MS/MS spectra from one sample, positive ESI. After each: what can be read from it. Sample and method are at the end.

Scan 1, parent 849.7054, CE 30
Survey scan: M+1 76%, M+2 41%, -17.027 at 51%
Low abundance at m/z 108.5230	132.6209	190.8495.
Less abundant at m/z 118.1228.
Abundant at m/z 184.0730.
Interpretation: Tentative composition C47H98N2O8P+. RT = 1012 s.
Fragment ions: m/z 184.0730 C5H15NO4P+ | m/z 118.1228 C6H16NO+

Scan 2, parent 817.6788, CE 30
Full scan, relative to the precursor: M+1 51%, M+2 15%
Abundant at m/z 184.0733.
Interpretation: Tentative composition C46H94N2O7P+. RT = 1009 s.
Fragment ions: m/z 184.0733 C5H15NO4P+

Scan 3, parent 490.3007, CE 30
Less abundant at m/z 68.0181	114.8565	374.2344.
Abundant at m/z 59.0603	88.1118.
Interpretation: Fragments with one fitting formula: 88.1118 C5H14N+, 59.0603 C2H7N2+. The spectrum may be mixed. RT = 1052 s

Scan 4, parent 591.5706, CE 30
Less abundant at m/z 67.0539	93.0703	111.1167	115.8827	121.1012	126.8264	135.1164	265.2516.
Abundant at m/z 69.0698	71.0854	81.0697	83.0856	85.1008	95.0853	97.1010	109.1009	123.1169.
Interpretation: Tentative formulas, best first: C39H75O3+ 0.95. If C39H75O3+: fragment formulas: 265.2516 C18H33O+, 135.1164 C10H15+, 123.1169 C9H15+, 121.1012 C9H13+, 111.1167 C8H15+, 109.1009 C8H13+, 97.1010 C7H13+, 95.0853 C7H11+, 93.0703 C7H9+, 85.1008 C6H13+, 83.0856 C6H11+, 81.0697 C6H9+, 71.0854 C5H11+, 69.0698 C5H9+, 67.0539 C5H7+. The spectrum may be mixed. RT = 900 s

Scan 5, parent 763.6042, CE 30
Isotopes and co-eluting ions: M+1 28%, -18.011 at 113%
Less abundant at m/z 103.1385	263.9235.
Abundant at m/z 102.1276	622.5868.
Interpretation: Likely the lipid PE 37:0 (C42H84NO8P, [M+H]+). What was isolated is the M+1 isotope of that ion. RT = 1052 s

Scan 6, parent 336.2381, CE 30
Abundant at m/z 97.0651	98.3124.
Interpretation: Tentative composition C16H34NO6+. This ion alone may not settle the call. The spectrum may be mixed. RT = 1046 s.
Fragment ions: m/z 97.0651 C6H9O+

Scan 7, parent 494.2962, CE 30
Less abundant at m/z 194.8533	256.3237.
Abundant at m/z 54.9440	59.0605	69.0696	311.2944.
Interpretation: Fragments with one fitting formula: 69.0696 C5H9+, 59.0605 C2H7N2+. The spectrum may be mixed. RT = 947 s

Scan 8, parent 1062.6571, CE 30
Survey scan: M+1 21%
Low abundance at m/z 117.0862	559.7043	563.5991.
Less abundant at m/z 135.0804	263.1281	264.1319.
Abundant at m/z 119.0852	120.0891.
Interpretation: Fragments with one fitting formula: 135.0804 C9H11O+, 119.0852 C9H11+. RT = 1026 s

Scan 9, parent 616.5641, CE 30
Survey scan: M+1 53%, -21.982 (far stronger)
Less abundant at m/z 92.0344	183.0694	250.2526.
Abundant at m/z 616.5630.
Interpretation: Tentative composition C38H75NNaO3+. This ion alone may not settle the call. RT = 1034 s.
Fragment ions: m/z 616.5630 C38H75NNaO3+ (precursor) | m/z 250.2526 C17H32N+ | m/z 92.0344 C2H6NO3+

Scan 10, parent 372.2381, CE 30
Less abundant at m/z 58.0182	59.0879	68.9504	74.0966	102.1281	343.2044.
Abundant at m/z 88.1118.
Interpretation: Fragments with one fitting formula: 88.1118 C5H14N+, 74.0966 C4H12N+. The spectrum may be mixed. RT = 909 s

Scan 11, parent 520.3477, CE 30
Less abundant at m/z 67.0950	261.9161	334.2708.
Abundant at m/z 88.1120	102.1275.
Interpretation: Tentative formulas, best first: C26H50NO9+ 0.61. If C26H50NO9+: main product ions: 102.1275 C6H16N+, 88.1120 C5H14N+. The spectrum may be mixed. RT = 1028 s

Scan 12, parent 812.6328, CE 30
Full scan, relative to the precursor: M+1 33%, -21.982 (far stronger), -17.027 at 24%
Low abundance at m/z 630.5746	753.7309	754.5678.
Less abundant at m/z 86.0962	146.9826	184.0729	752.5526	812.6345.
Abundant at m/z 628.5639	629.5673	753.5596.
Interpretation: Tentative composition C44H89N2NaO7P+. What was isolated is the M+1 isotope of that ion. RT = 914 s

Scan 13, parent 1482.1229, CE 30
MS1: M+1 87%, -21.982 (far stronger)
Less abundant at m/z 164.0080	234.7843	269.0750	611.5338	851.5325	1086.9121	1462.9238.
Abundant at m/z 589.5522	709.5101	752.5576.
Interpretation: Tentative composition C82H160N2NaO14P2+. This ion alone may not settle the call. Much of the strong signal is not assigned to this ion. RT = 947 s

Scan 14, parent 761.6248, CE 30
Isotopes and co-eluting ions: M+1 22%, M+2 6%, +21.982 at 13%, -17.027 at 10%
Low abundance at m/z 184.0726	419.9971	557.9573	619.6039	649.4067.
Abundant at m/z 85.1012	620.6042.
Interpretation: Mass differences fit C2H8NO4P to 620.6042. Fragments with one fitting formula: 85.1012 C6H13+. RT = 1073 s

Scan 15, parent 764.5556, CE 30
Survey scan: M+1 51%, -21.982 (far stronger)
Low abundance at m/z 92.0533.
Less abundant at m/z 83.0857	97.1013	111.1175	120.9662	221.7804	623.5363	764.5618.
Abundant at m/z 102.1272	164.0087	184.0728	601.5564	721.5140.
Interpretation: Tentative composition C42H80NNaO7P+. This ion alone may not settle the call. RT = 913 s.
Fragment ions: m/z 764.5618 C42H80NNaO7P+ (precursor) | m/z 721.5140 C40H75NaO7P+ (loss of C2H5N) | m/z 623.5363 C40H72NaO3+ | m/z 164.0087 C2H8NNaO4P+ | m/z 111.1175 C8H15+ | m/z 102.1272 C6H16N+ | m/z 97.1013 C7H13+ | m/z 83.0857 C6H11+

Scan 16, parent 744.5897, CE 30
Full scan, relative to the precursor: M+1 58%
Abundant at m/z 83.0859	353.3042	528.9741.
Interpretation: Composition C42H83NO7P+; not identified further. Class: Glycerophospholipids. RT = 1057 s.
Fragment ions: m/z 353.3042 C22H41O3+ | m/z 83.0859 C6H11+

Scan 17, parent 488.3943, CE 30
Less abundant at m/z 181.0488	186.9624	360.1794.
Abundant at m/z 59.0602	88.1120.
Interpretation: Fragments with one fitting formula: 88.1120 C5H14N+, 59.0602 C2H7N2+. The spectrum may be mixed. RT = 1068 s

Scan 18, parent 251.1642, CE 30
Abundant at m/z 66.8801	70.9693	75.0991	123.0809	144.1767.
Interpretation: Tentative composition C15H23O3+. Much of the strong signal is not assigned to this ion. RT = 958 s

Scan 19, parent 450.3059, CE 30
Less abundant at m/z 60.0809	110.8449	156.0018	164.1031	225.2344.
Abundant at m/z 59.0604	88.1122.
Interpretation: Tentative composition C22H44NO8+. This ion alone may not settle the call. Much of the strong signal is not assigned to this ion. The spectrum may be mixed. RT = 961 s

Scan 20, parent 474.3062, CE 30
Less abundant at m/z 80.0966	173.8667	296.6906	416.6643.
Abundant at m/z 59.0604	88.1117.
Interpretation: Fragments with one fitting formula: 88.1117 C5H14N+, 59.0604 C2H7N2+. The spectrum may be mixed. RT = 934 s

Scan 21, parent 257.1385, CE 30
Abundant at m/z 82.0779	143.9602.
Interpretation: Tentative composition C13H21O5+. This ion alone may not settle the call. The spectrum may be mixed. RT = 1066 s

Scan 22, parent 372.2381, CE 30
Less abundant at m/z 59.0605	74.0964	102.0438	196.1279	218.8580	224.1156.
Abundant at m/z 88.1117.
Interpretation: Fragments with one fitting formula: 88.1117 C5H14N+, 74.0964 C4H12N+, 59.0605 C2H7N2+. The spectrum may be mixed. RT = 1052 s

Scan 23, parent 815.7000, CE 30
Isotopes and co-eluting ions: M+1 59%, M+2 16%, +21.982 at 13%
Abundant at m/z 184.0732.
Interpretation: [M+H]+ of SM 42:1;O2, C47H95N2O6P. RT = 1061 s.
Fragment ions: m/z 184.0732 C5H15NO4P+

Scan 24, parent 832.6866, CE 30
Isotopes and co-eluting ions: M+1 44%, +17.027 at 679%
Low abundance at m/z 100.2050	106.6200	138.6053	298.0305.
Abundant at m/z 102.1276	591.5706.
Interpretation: C47H94NO10+; most likely C47H93NO10 as [M+H]+. No structure assigned. A better scan would help confirm this. RT = 1008 s.
Fragment ions: m/z 591.5706 C39H75O3+ | m/z 102.1276 C6H16N+

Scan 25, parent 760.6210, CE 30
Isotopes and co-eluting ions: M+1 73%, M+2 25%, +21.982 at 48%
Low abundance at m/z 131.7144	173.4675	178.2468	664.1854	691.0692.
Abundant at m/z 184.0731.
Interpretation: Likely the lipid PC O-35:1 (C43H86NO7P, [M+H]+). RT = 962 s.
Fragment ions: m/z 184.0731 C5H15NO4P+

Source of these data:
Source: Caenorhabditis elegans
Instrument: Thermo Orbitrap ID-X Tribrid
Material: whole worms (day 1 adults)
Medium: NGM plates with OP50, 51 mM NaCl
Method: positive mode lipidomics, C18
Genotype: osm-8(dr170) mutant
Time: day 1 adult
Run details: sample source: C.Elegans tissue
Data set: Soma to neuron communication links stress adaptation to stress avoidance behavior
